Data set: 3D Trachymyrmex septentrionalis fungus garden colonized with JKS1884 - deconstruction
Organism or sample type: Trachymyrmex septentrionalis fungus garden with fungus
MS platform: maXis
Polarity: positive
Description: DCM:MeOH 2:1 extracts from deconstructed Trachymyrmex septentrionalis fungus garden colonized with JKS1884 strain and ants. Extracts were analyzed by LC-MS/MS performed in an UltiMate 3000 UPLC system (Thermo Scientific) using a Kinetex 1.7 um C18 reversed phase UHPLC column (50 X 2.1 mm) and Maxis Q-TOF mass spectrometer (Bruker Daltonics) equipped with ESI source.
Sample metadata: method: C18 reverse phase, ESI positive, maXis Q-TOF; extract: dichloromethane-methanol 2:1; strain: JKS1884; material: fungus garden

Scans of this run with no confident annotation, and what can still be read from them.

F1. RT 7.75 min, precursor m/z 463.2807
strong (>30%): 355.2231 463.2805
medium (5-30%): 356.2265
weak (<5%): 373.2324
Ion C28H40NaO4+, likely [M+Na]+ of C28H40O4; structure open.
Structure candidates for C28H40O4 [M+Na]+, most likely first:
  Jiangxienone, CC(C)C(C)C=CC(C)C1CCC2C(=CC(=O)OC3(C)CCC=CC3=O)C(=O)CCC21C (0.48)
  not listed (0.52)
Annotated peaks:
  355.2231 = C21H32NaO3+ loss of C7H8O
  463.2805 = precursor

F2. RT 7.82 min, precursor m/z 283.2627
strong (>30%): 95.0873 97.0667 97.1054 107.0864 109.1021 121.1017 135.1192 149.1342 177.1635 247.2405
Ion formula probably C18H35O2+. This scan alone may not settle the call. Some main peaks are unassigned, so the spectrum may be mixed.

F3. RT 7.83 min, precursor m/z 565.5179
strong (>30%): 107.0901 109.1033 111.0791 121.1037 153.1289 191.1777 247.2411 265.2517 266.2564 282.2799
Ion formula probably C36H69O4+.

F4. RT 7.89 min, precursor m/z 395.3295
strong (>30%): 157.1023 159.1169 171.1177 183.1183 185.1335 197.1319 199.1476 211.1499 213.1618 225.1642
Ion formula C28H43O+; adduct and structure open.

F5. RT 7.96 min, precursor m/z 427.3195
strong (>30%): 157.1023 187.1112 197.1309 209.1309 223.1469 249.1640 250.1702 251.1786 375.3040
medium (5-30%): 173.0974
Ion formula C28H43O3+; adduct and structure open. This scan alone may not settle the call.

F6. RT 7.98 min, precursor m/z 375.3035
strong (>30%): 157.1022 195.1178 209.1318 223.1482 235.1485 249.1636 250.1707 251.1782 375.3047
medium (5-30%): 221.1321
Ion formula C28H39+; adduct and structure open. This scan alone may not settle the call.
Annotated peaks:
  157.1022 = C12H13+
  195.1178 = C15H15+ loss of C13H24
  209.1318 = C16H17+ loss of C12H22
  221.1321 = C17H17+ loss of C11H22
  223.1482 = C17H19+ loss of C11H20
  235.1485 = C18H19+ loss of C10H20
  249.1636 = C19H21+ loss of C9H18
  250.1707 = C19H22+•
  375.3047 = precursor

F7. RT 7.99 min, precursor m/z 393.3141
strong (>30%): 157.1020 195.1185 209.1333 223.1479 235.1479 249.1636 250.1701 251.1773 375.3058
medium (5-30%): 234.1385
Ion formula probably C28H41O+.
Annotated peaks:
  157.1020 = C12H13+
  209.1333 = C16H17+ loss of C12H24O
  223.1479 = C17H19+ loss of C11H22O
  235.1479 = C18H19+ loss of C10H22O
  249.1636 = C19H21+ loss of C9H20O
  375.3058 = C28H39+ loss of H2O

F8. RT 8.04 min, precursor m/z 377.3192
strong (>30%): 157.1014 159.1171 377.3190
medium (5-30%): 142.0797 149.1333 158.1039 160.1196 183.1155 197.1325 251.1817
Ion formula C28H41+; adduct and structure open. This scan alone may not settle the call.
Annotated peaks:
  149.1333 = C11H17+
  157.1014 = C12H13+
  159.1171 = C12H15+
  197.1325 = C15H17+ loss of C13H24
  377.3190 = precursor

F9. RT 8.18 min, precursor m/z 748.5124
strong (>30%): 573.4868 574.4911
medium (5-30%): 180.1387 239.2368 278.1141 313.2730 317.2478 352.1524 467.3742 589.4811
Ion formula probably C39H75NO10P+.
Annotated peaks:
  180.1387 = C11H18NO+
  239.2368 = C16H31O+
  278.1141 = C11H21NO5P+
  313.2730 = C19H37O3+
  317.2478 = C21H33O2+
  352.1524 = C14H27NO7P+
  467.3742 = C28H51O5+
  573.4868 = C37H65O4+ loss of C2H10NO6P
  589.4811 = C37H65O5+ loss of C2H10NO5P

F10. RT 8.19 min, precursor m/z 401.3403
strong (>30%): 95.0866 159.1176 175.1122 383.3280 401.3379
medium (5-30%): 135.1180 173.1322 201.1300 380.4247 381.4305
Low-mass fragments fit 173.1322 C13H17+, 159.1176 C12H15+, 135.1180 C10H15+, 95.0866 C7H11+. No confident formula. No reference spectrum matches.

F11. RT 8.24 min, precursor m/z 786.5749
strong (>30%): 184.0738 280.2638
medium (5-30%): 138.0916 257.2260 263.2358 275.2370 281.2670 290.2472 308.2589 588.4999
No confident formula. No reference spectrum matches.

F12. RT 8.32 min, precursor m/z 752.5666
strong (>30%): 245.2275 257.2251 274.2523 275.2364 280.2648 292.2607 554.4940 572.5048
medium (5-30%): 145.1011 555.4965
Likely the lipid HexCer 37:4;O3 (C43H77NO9, [M+H]+).
Annotated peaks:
  145.1011 = C11H13+
  245.2275 = C18H29+
  274.2523 = C19H32N+
  275.2364 = C19H31O+
  280.2648 = C18H34NO+
  554.4940 = C37H64NO2+ loss of C6H14O7
  572.5048 = C37H66NO3+ loss of C6H12O6

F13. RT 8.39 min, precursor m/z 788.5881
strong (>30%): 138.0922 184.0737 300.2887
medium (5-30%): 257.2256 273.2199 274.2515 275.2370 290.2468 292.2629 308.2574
Low-mass fragments fit 138.0922 C8H12NO+. No confident formula. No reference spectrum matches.

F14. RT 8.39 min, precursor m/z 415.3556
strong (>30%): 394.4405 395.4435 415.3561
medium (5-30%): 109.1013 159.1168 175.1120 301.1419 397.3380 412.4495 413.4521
Ion formula C28H47O2+; adduct and structure open. This scan alone may not settle the call. Some main peaks are unassigned, so the spectrum may be mixed.

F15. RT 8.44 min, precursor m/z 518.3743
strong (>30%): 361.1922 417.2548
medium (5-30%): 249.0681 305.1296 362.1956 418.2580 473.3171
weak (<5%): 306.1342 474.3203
Mass differences fit C2H7N to 473.3171. Candidate ion formulas, none certain: C31H53NO3P+ (score 0.12, explains 67%). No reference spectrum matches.

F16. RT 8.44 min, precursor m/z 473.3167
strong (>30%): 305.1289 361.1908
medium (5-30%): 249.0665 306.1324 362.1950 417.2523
Candidate ion formulas, none certain: C31H41N2O2+ (score 0.18, explains 67%). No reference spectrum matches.

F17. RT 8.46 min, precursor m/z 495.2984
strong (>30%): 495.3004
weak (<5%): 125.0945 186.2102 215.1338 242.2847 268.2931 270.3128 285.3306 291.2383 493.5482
Ion formula C29H45NaO3P+; adduct and structure open. Another ion of the same compound would help confirm this.

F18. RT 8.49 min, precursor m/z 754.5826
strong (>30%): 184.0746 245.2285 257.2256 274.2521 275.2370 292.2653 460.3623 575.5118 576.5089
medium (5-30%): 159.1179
Low-mass fragments fit 159.1179 C12H15+. No confident formula. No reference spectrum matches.

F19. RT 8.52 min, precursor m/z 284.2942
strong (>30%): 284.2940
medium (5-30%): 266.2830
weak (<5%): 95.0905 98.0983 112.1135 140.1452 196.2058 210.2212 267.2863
Ion formula probably C18H38NO+. This scan alone may not settle the call.

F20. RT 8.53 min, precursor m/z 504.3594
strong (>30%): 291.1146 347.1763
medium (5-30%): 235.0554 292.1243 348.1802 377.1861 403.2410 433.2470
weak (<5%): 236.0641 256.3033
[M+NH4]+ of C30H47O3P; best candidate, uncertain: bis(2,4-ditert-butylphenyl) ethyl phosphite, CCOP(Oc1ccc(C(C)(C)C)cc1C(C)(C)C)Oc1ccc(C(C)(C)C)cc1C(C)(C)C. This scan alone may not settle the call.
Structure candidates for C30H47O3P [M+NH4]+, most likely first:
  bis(2,4-ditert-butylphenyl) ethyl phosphite, CCOP(Oc1ccc(C(C)(C)C)cc1C(C)(C)C)Oc1ccc(C(C)(C)C)cc1C(C)(C)C (0.58)
  not listed (0.42)
Annotated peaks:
  291.1146 = C16H20O3P+
  292.1243 = C16H21O3P+•
  347.1763 = C20H28O3P+ loss of C10H23N
  403.2410 = C24H36O3P+ loss of C6H15N

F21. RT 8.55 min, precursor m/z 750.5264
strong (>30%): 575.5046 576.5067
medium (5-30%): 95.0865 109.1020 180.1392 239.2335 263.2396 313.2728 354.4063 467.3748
Ion formula probably C39H77NO10P+.
Annotated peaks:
  95.0865 = C7H11+
  109.1020 = C8H13+
  180.1392 = C11H18NO+
  313.2728 = C19H37O3+
  467.3748 = C28H51O5+
  575.5046 = C37H67O4+ loss of C2H10NO6P

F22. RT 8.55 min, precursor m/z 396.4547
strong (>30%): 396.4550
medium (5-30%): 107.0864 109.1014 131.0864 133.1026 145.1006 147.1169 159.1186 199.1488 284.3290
Low-mass fragments fit 147.1169 C11H15+, 145.1006 C11H13+, 131.0864 C10H11+, 109.1014 C8H13+, 107.0864 C8H11+. No confident formula. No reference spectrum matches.

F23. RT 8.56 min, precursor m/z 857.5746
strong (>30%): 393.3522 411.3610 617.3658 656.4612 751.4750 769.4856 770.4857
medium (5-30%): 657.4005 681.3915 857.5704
No confident formula. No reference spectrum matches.

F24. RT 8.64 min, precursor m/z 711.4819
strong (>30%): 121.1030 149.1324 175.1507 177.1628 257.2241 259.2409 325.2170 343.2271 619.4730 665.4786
Mass differences fit CH2O2 to 665.4786. Low-mass fragments fit 149.1324 C11H17+. No confident formula. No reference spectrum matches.

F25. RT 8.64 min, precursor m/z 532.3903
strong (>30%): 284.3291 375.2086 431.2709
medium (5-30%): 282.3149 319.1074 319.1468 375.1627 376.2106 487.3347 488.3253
Likely Irgafos 38, CCOP(Oc1c(C)cc(C(C)(C)C)cc1C(C)(C)C)Oc1c(C)cc(C(C)(C)C)cc1C(C)(C)C (C32H51O3P, [M+NH4]+). This scan alone may not settle the call.
Structure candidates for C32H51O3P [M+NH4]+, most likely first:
  Irgafos 38, CCOP(Oc1c(C)cc(C(C)(C)C)cc1C(C)(C)C)Oc1c(C)cc(C(C)(C)C)cc1C(C)(C)C (0.77)
  not listed (0.23)
Annotated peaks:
  282.3149 = C19H40N+
  319.1468 = C18H24O3P+
  375.2086 = C22H32O3P+ loss of C10H23N
  431.2709 = C26H40O3P+ loss of C6H15N
  487.3347 = C30H48O3P+ loss of C2H7N

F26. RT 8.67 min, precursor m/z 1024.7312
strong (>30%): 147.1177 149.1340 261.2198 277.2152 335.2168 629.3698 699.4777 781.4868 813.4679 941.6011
Low-mass fragments fit 147.1177 C11H15+. No confident formula. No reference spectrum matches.

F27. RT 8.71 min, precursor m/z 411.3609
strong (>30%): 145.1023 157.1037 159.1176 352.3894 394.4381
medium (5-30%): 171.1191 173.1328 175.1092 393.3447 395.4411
Low-mass fragments fit 173.1328 C13H17+, 159.1176 C12H15+, 145.1023 C11H13+. No confident formula. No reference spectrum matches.

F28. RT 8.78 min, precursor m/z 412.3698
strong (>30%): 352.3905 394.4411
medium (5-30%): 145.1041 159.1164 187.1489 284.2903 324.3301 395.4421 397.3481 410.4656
Low-mass fragments fit 159.1164 C12H15+. No confident formula. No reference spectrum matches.

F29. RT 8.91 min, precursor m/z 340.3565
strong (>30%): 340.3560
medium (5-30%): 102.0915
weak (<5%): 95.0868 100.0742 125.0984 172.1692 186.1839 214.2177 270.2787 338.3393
Ion formula probably C22H46NO+. This scan alone may not settle the call.
Annotated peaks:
  102.0915 = C5H12NO+
  172.1692 = C10H22NO+ loss of C12H24
  214.2177 = C13H28NO+ loss of C9H18
  270.2787 = C17H36NO+ loss of C5H10
  340.3560 = precursor

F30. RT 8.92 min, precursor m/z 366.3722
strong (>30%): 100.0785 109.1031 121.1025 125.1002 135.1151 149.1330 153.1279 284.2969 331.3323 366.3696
Low-mass fragments fit 153.1279 C10H17O+, 149.1330 C11H17+. No confident formula. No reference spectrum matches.

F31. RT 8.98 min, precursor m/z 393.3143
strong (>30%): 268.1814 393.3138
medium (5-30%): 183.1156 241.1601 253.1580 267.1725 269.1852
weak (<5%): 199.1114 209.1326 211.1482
Ion formula probably C28H41O+. This scan alone may not settle the call.
Structure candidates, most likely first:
  1alpha,25-dihydroxyvitamin D2, C=C1C(=CC=C2CCCC3(C)C2CCC3C(C)C=CC(C)C(C)(C)O)CC(O)CC1O as [M+H-2H2O]+ (0.16)
  ergosta-7,9(11),22-trien-3beta,5beta,6beta-triol, CC(C)C(C)C=CC(C)C1CCC2C3=CC(O)C4(O)CC(O)CCC4(C)C3=CCC21C as [M+H-2H2O]+ (0.05)
  C=C(C=CC(C)C1CCC2C3=CC=C4CCCCC4(C)C3CCC21C)C(C)C=O as [M+H]+ (0.04)
  not listed (0.75)
Annotated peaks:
  199.1114 = C14H15O+ loss of C14H26
  209.1326 = C16H17+ loss of C12H24O
  211.1482 = C16H19+ loss of C12H22O
  241.1601 = C17H21O+ loss of C11H20
  253.1580 = C18H21O+ loss of C10H20
  268.1814 = C19H24O+•
  393.3138 = precursor

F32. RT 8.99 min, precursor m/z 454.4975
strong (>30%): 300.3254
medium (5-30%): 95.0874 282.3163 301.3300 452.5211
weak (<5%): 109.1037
Ion formula probably C30H64NO+.
Annotated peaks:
  282.3163 = C19H40N+ loss of C11H24O
  300.3254 = C19H42NO+ loss of C11H22

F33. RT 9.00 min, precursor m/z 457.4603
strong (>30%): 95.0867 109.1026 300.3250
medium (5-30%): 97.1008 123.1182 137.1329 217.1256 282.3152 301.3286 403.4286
Ion formula probably C29H61O3+. This scan alone may not settle the call.

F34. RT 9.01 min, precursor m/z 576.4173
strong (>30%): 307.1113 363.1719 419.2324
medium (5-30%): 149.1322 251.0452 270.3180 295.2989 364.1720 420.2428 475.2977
Low-mass fragments fit 149.1322 C11H17+. No confident formula. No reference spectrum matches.
